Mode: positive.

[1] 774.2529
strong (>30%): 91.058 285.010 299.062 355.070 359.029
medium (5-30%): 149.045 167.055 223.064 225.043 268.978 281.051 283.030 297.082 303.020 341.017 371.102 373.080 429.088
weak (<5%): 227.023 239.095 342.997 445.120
Reads as siloxane background ion. Observed at 12.6 min.

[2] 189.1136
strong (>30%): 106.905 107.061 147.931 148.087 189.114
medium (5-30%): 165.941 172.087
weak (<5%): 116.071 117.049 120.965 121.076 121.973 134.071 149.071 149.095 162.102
Tentative composition C10H13N4+. Possibly formed in the source. Much of the strong signal is not assigned to this ion. Observed at 12.6 min.

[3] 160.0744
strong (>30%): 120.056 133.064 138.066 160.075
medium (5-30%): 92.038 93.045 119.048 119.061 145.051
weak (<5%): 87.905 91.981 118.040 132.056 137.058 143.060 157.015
Losses from the precursor: HCN to 133.064. Low-mass fragments fit 145.051 C7H5N4+, 120.056 C6H6N3+, 119.061 C7H7N2+, 93.045 C5H5N2+. Observed at 12.6 min.

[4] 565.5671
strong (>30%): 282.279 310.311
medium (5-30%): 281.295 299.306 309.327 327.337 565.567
The ion is C36H73N2O2+. Observed at 12.8 min.

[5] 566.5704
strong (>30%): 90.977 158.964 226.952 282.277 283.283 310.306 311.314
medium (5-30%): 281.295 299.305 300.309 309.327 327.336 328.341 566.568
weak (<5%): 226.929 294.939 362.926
The ion is C36H73N2O2+. What was isolated is the M+1 isotope of that ion. Observed at 12.8 min.

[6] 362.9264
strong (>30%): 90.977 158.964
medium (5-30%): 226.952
Reads as salt cluster ion (C5H5O10Na6+). Observed at 12.9 min.

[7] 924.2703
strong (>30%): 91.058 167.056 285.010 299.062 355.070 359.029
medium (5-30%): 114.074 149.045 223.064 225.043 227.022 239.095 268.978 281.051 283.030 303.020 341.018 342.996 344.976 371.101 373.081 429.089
Reads as siloxane background ion. Observed at 12.9 min.

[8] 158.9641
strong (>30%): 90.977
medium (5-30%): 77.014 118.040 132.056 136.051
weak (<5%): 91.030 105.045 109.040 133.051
Reads as inorganic or metal-containing ion. This scan alone may not settle the call. Observed at 13.0 min.

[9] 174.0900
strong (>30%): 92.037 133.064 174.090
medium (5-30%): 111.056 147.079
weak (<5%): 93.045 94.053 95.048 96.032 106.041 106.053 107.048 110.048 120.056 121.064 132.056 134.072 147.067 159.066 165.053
Losses from the precursor: HCN to 147.079. Low-mass fragments fit 134.072 C7H8N3+. Observed at 13.0 min.

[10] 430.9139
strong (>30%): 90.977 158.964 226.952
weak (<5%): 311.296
Reads as salt cluster ion (C6H6O12Na7+). Observed at 13.0 min.

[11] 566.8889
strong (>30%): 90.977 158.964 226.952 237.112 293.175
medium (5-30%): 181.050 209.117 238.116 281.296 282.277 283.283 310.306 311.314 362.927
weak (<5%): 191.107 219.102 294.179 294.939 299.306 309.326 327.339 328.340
Reads as salt cluster ion (C8O8F12Na5+). This scan alone may not settle the call. Observed at 13.0 min.

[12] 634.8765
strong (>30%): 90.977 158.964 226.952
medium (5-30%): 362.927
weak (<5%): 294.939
Reads as inorganic or metal-containing ion. Observed at 13.0 min.

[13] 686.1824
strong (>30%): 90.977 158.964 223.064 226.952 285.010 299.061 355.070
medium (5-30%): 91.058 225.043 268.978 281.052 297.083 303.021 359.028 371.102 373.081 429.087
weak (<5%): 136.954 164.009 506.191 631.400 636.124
Reads as siloxane background ion. Observed at 13.0 min.

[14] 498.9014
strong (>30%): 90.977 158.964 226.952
Reads as salt cluster ion (C7H3O10F6Na6+). Observed at 13.1 min.

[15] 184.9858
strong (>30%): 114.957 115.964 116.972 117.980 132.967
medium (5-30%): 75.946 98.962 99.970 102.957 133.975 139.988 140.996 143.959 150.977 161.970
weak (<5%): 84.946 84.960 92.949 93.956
Reads as inorganic or metal-containing ion. Observed at 13.1 min.

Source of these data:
Source given for the study: environmental samples
Mass spectrometer: Q Exactive
Preparation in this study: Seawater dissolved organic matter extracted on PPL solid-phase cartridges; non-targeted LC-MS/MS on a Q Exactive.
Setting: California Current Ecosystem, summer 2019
Extract: PPL solid-phase extraction
Material: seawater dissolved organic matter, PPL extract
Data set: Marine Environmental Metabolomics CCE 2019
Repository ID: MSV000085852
